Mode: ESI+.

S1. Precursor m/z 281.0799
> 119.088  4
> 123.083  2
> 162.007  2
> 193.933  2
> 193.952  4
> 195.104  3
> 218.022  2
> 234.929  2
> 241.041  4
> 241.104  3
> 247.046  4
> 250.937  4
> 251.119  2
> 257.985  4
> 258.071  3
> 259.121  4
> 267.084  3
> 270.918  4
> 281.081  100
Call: Tentative composition C15H14NaO4+. This scan alone may not settle the call. RT = 5.7 min

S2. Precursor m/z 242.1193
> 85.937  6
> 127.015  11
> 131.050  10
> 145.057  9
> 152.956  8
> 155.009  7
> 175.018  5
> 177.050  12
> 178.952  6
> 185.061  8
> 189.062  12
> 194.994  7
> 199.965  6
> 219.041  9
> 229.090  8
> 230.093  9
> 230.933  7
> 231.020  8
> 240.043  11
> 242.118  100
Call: The ion is C15H16NO2+. This scan alone may not settle the call. RT = 5.6 min

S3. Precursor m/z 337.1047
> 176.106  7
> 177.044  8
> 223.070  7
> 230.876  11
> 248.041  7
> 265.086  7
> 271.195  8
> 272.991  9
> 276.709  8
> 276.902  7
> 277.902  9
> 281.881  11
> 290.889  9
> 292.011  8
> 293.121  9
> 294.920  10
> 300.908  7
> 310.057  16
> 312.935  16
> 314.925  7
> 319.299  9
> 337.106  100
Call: Tentative composition C18H18NaO5+. This ion alone may not settle the call. RT = 5.7 min

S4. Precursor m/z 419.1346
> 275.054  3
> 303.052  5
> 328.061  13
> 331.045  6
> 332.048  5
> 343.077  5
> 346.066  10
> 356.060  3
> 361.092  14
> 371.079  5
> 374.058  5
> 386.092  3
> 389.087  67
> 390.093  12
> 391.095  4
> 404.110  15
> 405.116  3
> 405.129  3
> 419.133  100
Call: [M+H]+ of C21H22O9; a weak lead is 7-Hydroxy-3,3',4',5,6,8-hexamethoxyflavone, COc1ccc(-c2oc3c(OC)c(O)c(OC)c(OC)c3c(=O)c2OC)cc1OC or something close to it. Class: Flavonoids. RT = 5.7 min.
Peaks:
419.133 precursor
389.087 C19H17O9+
371.079 C19H15O8+
361.092 C18H17O8+
331.045 C16H11O8+
303.052 C15H11O7+
275.054 C14H11O6+
Structure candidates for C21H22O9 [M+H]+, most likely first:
COc1ccc(-c2oc3c(OC)c(OC)c(OC)c(O)c3c(=O)c2OC)cc1OC: 30%
Natsudaidain, COc1ccc(-c2oc3c(OC)c(OC)c(OC)c(OC)c3c(=O)c2O)cc1OC: 7%
7-Hydroxy-3,3',4',5,6,8-hexamethoxyflavone, COc1ccc(-c2oc3c(OC)c(O)c(OC)c(OC)c3c(=O)c2OC)cc1OC: 5%
Gardenin A, COc1cc(-c2cc(=O)c3c(O)c(OC)c(OC)c(OC)c3o2)cc(OC)c1OC: 3%
something else: 55%

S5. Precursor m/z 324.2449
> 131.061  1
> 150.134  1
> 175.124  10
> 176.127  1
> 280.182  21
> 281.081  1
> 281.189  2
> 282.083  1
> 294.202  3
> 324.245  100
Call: Tentatively 4-[4-(diethylamino)benzenecarboximidoyl]-N,N-diethylaniline, CCN(CC)c1ccc(C(=N)c2ccc(N(CC)CC)cc2)cc1 (C21H29N3, [M+H]+). Class: Benzene and substituted derivatives. RT = 5.7 min.
Peaks:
324.245 precursor
280.182 C18H22N3+
175.124 C11H15N2+
131.061 C8H7N2+
Structure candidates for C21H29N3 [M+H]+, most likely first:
4-[4-(diethylamino)benzenecarboximidoyl]-N,N-diethylaniline, CCN(CC)c1ccc(C(=N)c2ccc(N(CC)CC)cc2)cc1: 67%
4-[[4-(diethylamino)phenyl]iminomethyl]-N,N-diethylaniline, CCN(CC)c1ccc(C=Nc2ccc(N(CC)CC)cc2)cc1: 3%
something else: 30%

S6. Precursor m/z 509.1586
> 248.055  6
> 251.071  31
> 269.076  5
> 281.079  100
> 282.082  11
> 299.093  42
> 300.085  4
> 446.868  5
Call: Ranked ion formulas (unconfirmed): C19H29N2O14+, score 0.09. RT = 5.5 min

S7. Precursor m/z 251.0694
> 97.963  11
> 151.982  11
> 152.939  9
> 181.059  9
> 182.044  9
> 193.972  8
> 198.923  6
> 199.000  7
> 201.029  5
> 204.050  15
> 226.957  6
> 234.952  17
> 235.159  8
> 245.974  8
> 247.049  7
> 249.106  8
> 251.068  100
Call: Tentative composition C14H12NaO3+. This ion alone may not settle the call. RT = 5.8 min

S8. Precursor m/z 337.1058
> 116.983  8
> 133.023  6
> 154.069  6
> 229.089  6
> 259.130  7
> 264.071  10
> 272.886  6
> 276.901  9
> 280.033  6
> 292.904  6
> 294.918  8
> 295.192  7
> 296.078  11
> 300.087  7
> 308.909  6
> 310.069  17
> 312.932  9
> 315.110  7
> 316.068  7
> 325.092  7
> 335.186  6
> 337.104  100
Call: Tentative composition C18H18NaO5+. This ion alone may not settle the call. RT = 5.8 min

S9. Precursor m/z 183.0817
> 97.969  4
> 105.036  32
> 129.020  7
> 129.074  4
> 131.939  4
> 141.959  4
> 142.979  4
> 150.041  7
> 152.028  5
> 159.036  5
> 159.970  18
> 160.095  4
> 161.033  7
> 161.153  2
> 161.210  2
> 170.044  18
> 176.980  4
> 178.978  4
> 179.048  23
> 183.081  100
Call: The ion is C13H11O+. This scan alone may not settle the call. RT = 5.6 min

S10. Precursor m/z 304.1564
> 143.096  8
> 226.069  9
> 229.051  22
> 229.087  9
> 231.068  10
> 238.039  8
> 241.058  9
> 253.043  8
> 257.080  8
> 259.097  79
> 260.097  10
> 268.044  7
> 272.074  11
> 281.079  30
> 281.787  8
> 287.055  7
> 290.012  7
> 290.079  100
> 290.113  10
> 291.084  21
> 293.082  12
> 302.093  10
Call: Tentative composition C17H22NO4+. This scan alone may not settle the call. Some main peaks are unassigned, so the spectrum may be mixed. RT = 5.8 min

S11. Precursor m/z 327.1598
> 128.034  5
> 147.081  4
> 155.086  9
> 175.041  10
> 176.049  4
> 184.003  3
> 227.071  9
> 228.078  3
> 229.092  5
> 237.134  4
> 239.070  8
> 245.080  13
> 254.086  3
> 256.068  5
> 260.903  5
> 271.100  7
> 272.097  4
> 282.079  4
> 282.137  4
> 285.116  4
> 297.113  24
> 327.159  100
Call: Ion C20H23O4+, likely [M+H]+ of C20H22O4; structure open. RT = 5.9 min

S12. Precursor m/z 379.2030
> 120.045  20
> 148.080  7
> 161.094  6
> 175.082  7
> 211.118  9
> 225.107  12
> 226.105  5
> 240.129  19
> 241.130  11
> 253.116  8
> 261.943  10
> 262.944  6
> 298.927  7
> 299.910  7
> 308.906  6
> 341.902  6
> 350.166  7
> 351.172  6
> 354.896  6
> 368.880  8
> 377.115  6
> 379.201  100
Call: Tentative composition C23H27N2O3+. This scan alone may not settle the call. RT = 5.7 min

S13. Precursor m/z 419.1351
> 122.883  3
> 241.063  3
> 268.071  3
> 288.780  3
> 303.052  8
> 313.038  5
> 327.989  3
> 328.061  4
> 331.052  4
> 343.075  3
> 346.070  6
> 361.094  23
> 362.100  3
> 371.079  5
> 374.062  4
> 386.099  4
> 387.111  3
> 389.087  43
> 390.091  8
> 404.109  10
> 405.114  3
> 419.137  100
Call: Likely COc1ccc(-c2oc3c(OC)c(OC)c(OC)c(O)c3c(=O)c2OC)cc1OC or a close isomer (C21H22O9, [M+H]+). RT = 5.7 min.
Peaks:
419.137 precursor
389.087 C19H17O9+
361.094 C18H17O8+
303.052 C15H11O7+

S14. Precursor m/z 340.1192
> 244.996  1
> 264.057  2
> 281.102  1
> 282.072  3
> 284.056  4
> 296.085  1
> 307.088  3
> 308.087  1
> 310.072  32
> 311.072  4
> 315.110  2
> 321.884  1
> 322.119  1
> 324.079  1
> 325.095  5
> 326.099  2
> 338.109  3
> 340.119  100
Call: Tentative composition C19H18NO5+. This scan alone may not settle the call. RT = 5.9 min.
Peaks:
340.119 precursor
310.072 C17H12NO5+
284.056 C15H10NO5+

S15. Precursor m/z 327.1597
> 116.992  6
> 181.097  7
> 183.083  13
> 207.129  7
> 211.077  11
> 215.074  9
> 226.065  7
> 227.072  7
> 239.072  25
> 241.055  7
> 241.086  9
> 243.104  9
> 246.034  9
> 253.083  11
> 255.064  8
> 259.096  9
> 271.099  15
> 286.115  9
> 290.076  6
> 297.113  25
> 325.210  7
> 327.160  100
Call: Ion C20H23O4+, likely [M+H]+ of C20H22O4; structure open. RT = 5.5 min

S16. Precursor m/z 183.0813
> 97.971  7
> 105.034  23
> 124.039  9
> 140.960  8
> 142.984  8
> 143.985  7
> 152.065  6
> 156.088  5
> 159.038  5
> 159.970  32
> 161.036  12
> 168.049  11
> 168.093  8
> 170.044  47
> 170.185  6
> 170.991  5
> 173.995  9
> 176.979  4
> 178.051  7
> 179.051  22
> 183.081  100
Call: The ion is C13H11O+. This scan alone may not settle the call. Some main peaks are unassigned, so the spectrum may be mixed. RT = 5.6 min

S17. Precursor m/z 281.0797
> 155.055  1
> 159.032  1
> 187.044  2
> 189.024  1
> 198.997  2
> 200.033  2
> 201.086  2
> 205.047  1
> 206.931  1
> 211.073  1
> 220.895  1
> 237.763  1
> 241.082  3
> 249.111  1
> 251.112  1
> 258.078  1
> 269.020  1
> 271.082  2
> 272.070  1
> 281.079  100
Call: Tentative composition C15H14NaO4+. This scan alone may not settle the call. RT = 5.8 min

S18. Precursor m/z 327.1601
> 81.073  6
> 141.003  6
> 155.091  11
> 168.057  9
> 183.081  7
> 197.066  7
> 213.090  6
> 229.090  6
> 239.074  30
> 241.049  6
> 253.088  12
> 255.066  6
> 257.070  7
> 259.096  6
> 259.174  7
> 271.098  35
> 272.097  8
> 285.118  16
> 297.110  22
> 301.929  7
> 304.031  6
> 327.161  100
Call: Tentative composition C20H23O4+. RT = 5.6 min

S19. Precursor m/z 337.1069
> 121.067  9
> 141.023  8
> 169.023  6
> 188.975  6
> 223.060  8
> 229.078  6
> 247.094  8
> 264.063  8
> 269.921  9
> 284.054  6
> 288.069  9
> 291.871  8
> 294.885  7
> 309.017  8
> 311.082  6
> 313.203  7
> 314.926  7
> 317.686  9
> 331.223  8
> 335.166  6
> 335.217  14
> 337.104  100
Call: Tentative composition C20H17O5+. RT = 5.8 min

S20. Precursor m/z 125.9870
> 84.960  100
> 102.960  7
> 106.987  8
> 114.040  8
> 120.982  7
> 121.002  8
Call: Likely calcium adduct ion: CaC3H4NO2+. This scan alone may not settle the call. RT = 5.8 min

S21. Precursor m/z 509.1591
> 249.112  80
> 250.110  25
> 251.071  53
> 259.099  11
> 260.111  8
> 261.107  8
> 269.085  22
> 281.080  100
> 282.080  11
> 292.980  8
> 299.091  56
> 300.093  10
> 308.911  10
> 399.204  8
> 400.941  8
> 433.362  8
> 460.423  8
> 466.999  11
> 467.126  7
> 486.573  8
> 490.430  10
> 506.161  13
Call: Ion C29H26NaO7+, likely [M+Na]+ of C29H26O7; structure open. This scan alone may not settle the call. RT = 5.8 min.
Peaks:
251.071 C16H11O3+
249.112 C14H17O4+

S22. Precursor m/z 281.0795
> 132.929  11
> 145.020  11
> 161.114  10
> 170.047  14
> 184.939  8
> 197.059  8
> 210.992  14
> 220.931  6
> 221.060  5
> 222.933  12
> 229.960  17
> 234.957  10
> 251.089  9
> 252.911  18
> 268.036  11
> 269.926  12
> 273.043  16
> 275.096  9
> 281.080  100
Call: Tentative composition C15H14NaO4+. This ion alone may not settle the call. Some main peaks are unassigned, so the spectrum may be mixed. RT = 5.5 min

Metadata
Source: Citrus sinensis
MS platform: maXis 4G
Study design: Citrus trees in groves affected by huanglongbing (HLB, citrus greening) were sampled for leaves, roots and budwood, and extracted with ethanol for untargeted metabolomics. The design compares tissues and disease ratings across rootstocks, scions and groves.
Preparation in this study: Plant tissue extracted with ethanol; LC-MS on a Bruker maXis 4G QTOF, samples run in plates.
Health: Survivor
Strain: Hamlin
Genotype: rootstock: Swingle
Hlb disease rating: 1.5
Material: Budwood
Title: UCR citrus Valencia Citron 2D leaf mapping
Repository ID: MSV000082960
